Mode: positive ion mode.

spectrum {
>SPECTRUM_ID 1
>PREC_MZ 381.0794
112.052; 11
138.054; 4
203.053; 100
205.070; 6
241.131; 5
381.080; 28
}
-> Best ion formula, uncertain: C15H18NaO10+. A better scan would help confirm this. It comes off at 0.2 min.
Peak assignments: 381.080 = C15H18NaO10+ precursor | 203.053 = C6H12NaO6+ loss of C9H6O4

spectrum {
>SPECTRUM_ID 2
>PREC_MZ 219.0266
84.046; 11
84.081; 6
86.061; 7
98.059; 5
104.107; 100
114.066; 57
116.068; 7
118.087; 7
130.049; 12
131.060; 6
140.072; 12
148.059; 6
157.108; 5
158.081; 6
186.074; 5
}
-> Best ion formula, uncertain: C9H8NaO5+. This ion alone may not settle the call. Some main peaks are unassigned, so the spectrum may be mixed. It comes off at 0.2 min.

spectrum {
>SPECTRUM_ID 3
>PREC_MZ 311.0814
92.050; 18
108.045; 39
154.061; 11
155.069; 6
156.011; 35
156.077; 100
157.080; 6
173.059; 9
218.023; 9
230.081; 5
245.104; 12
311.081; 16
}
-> [M+H]+ of C12H14N4O4S, probably Sulfadimethoxine, COc1cc(NS(=O)(=O)c2ccc(N)cc2)nc(OC)n1. It comes off at 4.6 min.
Structure candidates for C12H14N4O4S [M+H]+, most likely first: Sulfadimethoxine, COc1cc(NS(=O)(=O)c2ccc(N)cc2)nc(OC)n1 0.79 | sulphamoprine, COc1cc(OC)nc(NS(=O)(=O)c2ccc(N)cc2)n1 0.09 | Sulfadoxine, COc1ncnc(NS(=O)(=O)c2ccc(N)cc2)c1OC 0.05 | other 0.07
Peak assignments: 311.081 = C12H15N4O4S+ precursor | 245.104 = C12H13N4O2+ loss of H2O2S | 218.023 = C6H8N3O4S+ loss of C6H7N | 156.077 = C6H10N3O2+ loss of C6H5NO2S | 156.011 = C6H6NO2S+ loss of C6H9N3O2 | 154.061 = C6H8N3O2+ loss of C6H7NO2S | 108.045 = C6H6NO+ | 92.050 = C6H6N+

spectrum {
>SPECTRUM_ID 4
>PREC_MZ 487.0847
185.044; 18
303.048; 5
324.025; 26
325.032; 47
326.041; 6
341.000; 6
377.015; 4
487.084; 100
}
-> Tentatively Hyperoside, O=c1c(OC2OC(CO)C(O)C(O)C2O)c(-c2ccc(O)c(O)c2)oc2cc(O)cc(O)c12 or a related isomer (C21H20O12, [M+Na]+). It comes off at 4.1 min.
Structure candidates for C21H20O12 [M+Na]+, most likely first: Hyperoside, O=c1c(OC2OC(CO)C(O)C(O)C2O)c(-c2ccc(O)c(O)c2)oc2cc(O)cc(O)c12 0.63 | Isoquercitroside, O=c1c(OC2OC(C(O)CO)C(O)C2O)c(-c2ccc(O)c(O)c2)oc2cc(O)cc(O)c12 0.08 | other 0.29
Peak assignments: 487.084 = C21H20NaO12+ precursor | 377.015 = C16H9O11+ loss of C5H11NaO | 326.041 = C15H11NaO7+• | 325.032 = C15H10NaO7+ loss of C6H10O5 | 324.025 = C15H9NaO7+• | 303.048 = C13H12NaO7+ loss of C8H8O5

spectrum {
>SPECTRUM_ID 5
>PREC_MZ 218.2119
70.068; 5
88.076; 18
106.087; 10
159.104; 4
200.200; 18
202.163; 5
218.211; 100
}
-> Ion formula C12H28NO2+; adduct and structure open. A better scan would help confirm this. It comes off at 4.4 min.

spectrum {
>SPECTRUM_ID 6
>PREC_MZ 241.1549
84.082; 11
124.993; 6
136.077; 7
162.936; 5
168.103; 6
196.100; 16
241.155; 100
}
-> Best ion formula, uncertain: C12H21N2O3+. It comes off at 0.6 min.

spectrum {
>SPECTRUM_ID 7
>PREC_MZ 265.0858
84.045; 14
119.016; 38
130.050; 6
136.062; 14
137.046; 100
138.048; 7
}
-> Ion formula C9H17N2O5S+; adduct and structure open. A better scan would help confirm this. It comes off at 0.4 min.

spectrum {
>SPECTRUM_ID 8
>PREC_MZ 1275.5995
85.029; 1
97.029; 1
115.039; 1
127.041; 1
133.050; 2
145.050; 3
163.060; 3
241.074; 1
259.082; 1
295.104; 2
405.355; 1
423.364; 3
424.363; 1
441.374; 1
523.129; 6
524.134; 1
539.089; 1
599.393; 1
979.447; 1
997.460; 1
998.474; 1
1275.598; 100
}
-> Ion C59H96NaO28+, likely [M+Na]+ of C59H96O28; structure open. This ion alone may not settle the call. It comes off at 4.7 min.
Peak assignments: 1275.598 = C59H96NaO28+ precursor | 997.460 = C47H74NaO21+ | 979.447 = C38H75O28+ | 441.374 = C30H49O2+ | 423.364 = C30H47O+ | 295.104 = C11H19O9+ | 259.082 = C11H15O7+ | 163.060 = C6H11O5+ | 145.050 = C6H9O4+ | 133.050 = C5H9O4+ | 115.039 = C5H7O3+ | 97.029 = C5H5O2+ | 85.029 = C4H5O2+

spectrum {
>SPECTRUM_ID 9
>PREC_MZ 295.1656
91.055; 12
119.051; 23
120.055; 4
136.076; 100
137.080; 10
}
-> [M+H]+ of C15H22N2O4, probably Sinapoylputrescine, COc1cc(C=CC(=O)NCCCCN)cc(OC)c1O. A better scan would help confirm this. It comes off at 3.3 min.
Structure candidates for C15H22N2O4 [M+H]+, most likely first: Sinapoylputrescine, COc1cc(C=CC(=O)NCCCCN)cc(OC)c1O 0.73 | other 0.27
Peak assignments: 136.076 = C8H10NO+ loss of C7H13NO3

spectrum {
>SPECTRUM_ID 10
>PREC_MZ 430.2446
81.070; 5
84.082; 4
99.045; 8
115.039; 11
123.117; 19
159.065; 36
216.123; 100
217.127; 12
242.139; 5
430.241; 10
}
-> [M+H]+ of C21H35NO8, probably COC(=O)CCC(=O)OCCN1C(C)(C)CC(OC(=O)CCC(=O)OC)CC1(C)C. It comes off at 4.2 min.
Structure candidates for C21H35NO8 [M+H]+, most likely first: COC(=O)CCC(=O)OCCN1C(C)(C)CC(OC(=O)CCC(=O)OC)CC1(C)C 0.78 | other 0.22
Peak assignments: 430.241 = C21H36NO8+ precursor | 242.139 = C12H20NO4+ loss of C9H16O4 | 216.123 = C10H18NO4+ | 159.065 = C7H11O4+ | 123.117 = C9H15+ | 115.039 = C5H7O3+ | 99.045 = C5H7O2+ | 84.082 = C5H10N+ tetrahydropyridinium (piperidine type) | 81.070 = C6H9+

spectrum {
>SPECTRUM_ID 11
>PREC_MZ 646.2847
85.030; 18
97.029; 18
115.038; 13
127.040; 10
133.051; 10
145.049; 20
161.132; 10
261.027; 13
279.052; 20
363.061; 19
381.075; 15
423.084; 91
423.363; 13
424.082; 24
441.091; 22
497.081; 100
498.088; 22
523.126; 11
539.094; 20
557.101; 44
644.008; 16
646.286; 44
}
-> By mass alone: 97.029 C5H5O2+. No confident formula. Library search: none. It comes off at 4.7 min.

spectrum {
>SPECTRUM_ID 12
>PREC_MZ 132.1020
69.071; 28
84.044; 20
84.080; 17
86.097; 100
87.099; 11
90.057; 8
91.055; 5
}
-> Tentatively Leucine, CC(C)CC(N)C(=O)O or a related isomer (C6H13NO2, [M+H]+). It comes off at 0.4 min.
Structure candidates for C6H13NO2 [M+H]+, most likely first: Leucine, CC(C)CC(N)C(=O)O 0.63 | Isoleucine, CCC(C)C(N)C(=O)O 0.05 | other 0.32
Peak assignments: 86.097 = C5H12N+ loss of CH2O2 | 84.080 = C5H10N+ loss of CH4O2 | 84.044 = C4H6NO+ loss of C2H8O | 69.071 = C5H9+ loss of CH5NO2

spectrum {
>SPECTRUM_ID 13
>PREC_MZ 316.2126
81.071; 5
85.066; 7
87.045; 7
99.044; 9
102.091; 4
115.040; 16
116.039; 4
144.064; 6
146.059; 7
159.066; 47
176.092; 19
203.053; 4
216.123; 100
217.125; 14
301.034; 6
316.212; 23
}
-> Tentatively COC(=O)CCC(=O)OCCN1C(C)(C)CC(O)CC1(C)C (C16H29NO5, [M+H]+). It comes off at 3.2 min.
Structure candidates for C16H29NO5 [M+H]+, most likely first: COC(=O)CCC(=O)OCCN1C(C)(C)CC(O)CC1(C)C 0.63 | C=C(CC(=O)OC)OOCCN1C(C)(C)CC(O)CC1(C)C 0.06 | COC(=O)CCC(=O)OCCN1C(C)(C)CCC(O)C1(C)C 0.03 | other 0.28
Peak assignments: 316.212 = C16H30NO5+ precursor | 216.123 = C10H18NO4+ loss of C6H12O | 176.092 = C7H14NO4+ loss of C9H16O | 159.066 = C7H11O4+ loss of C9H19NO | 115.040 = C5H7O3+ | 102.091 = C5H12NO+ | 99.044 = C5H7O2+ | 87.045 = C4H7O2+ | 81.071 = C6H9+

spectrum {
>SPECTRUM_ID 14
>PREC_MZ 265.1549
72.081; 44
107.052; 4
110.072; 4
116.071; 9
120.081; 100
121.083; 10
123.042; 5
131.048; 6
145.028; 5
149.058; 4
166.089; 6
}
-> Ion C14H21N2O3+, likely [M+H]+ of C14H20N2O3; structure open. It comes off at 3.3 min.
Structure candidates for C14H20N2O3 [M+H]+, most likely first: Valylphenylalanine, CC(C)C(N)C(=O)NC(Cc1ccccc1)C(=O)O 0.10 | other 0.90
Peak assignments: 145.028 = C9H5O2+ loss of C5H16N2O | 120.081 = C8H10N+ loss of C6H11NO3 | 116.071 = C5H10NO2+ loss of C9H11NO | 72.081 = C4H10N+ loss of C10H11NO3

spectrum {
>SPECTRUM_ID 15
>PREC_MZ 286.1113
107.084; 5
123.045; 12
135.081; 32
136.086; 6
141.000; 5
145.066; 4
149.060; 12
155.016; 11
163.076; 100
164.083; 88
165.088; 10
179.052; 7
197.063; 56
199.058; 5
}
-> Best ion formula, uncertain: C13H20NO4S+. A better scan would help confirm this. It comes off at 4.2 min.
Peak assignments: 197.063 = C10H13O2S+ loss of C3H7NO2 | 179.052 = C10H11OS+ loss of C3H9NO3 | 164.083 = C10H12O2+• | 163.076 = C10H11O2+ loss of C3H9NO2S | 155.016 = C7H7O2S+ loss of C6H13NO2 | 149.060 = C9H9O2+ loss of C4H11NO2S | 145.066 = C10H9O+ loss of C3H11NO3S | 141.000 = C6H5O2S+ loss of C7H15NO2 | 135.081 = C9H11O+ loss of C4H9NO3S | 123.045 = C7H7O2+ loss of C6H13NO2S

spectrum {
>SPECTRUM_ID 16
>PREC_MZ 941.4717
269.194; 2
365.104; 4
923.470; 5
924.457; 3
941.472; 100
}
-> Best ion formula, uncertain: C45H74NaO19+. A better scan would help confirm this. It comes off at 4.4 min.

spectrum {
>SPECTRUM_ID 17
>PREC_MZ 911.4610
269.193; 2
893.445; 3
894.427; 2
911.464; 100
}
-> Best ion formula, uncertain: C44H72NaO18+. A better scan would help confirm this. It comes off at 4.5 min.

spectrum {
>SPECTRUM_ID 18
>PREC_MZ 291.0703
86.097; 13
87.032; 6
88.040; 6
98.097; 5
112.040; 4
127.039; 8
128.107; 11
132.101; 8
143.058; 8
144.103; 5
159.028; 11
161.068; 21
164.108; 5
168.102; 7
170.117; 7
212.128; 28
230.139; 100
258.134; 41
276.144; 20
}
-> Ion formula C10H12N4NaO5+; adduct and structure open. Some main peaks are unassigned, so the spectrum may be mixed. It comes off at 0.5 min.

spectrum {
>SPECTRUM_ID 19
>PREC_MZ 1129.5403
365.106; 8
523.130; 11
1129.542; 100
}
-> Ion formula C53H86NaO24+; adduct and structure open. This ion alone may not settle the call. It comes off at 4.7 min.

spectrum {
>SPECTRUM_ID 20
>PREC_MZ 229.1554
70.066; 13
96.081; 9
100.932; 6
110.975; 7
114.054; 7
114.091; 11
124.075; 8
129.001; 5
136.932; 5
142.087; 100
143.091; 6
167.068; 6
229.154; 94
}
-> Tentatively Tmap, CC(C(=O)N1CCCC1C(=O)[O-])[N+](C)(C)C (C11H21N2O3, [M]+). Likely class: Carboxylic acids and derivatives. A better scan would help confirm this. It comes off at 0.5 min.
Structure candidates for C11H20N2O3 [M]+, most likely first: Tmap, CC(C(=O)N1CCCC1C(=O)[O-])[N+](C)(C)C 0.64 | other 0.36
Peak assignments: 229.154 = C11H21N2O3+ precursor | 142.087 = C7H12NO2+ loss of C4H9NO | 124.075 = C7H10NO+ loss of C4H11NO2 | 114.091 = C6H12NO+ loss of C5H9NO2 | 96.081 = C6H10N+ loss of C5H11NO3 | 70.066 = C4H8N+ loss of C7H13NO3

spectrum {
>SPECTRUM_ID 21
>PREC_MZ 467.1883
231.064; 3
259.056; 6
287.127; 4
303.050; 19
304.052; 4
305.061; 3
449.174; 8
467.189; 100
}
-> Best ion formula, uncertain: C21H32NaO10+. A better scan would help confirm this. It comes off at 3.3 min.

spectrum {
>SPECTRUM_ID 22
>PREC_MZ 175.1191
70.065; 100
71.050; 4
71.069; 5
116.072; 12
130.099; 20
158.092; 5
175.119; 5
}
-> [M+H]+ of C6H14N4O2, probably Arginine, NC(N)=NCCCC(N)C(=O)O. It comes off at 0.2 min.
Structure candidates for C6H14N4O2 [M+H]+, most likely first: Arginine, NC(N)=NCCCC(N)C(=O)O 0.85 | other 0.15
Peak assignments: 175.119 = C6H15N4O2+ precursor | 158.092 = C6H12N3O2+ loss of NH3 | 130.099 = C5H12N3O+ loss of CH3NO | 116.072 = C5H10NO2+ loss of CH5N3 | 71.050 = C4H7O+ loss of C2H8N4O | 70.065 = C4H8N+ loss of C2H7N3O2

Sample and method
Source given for the study: food metagenome
Mass spectrometer: maXis
Preparation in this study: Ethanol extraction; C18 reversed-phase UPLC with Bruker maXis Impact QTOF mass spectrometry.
Method: C18 RP-UPLC, Bruker maXis Impact QTOF
Material: food
Extract: ethanol
Data set: ONR - Human Diet - QTOF
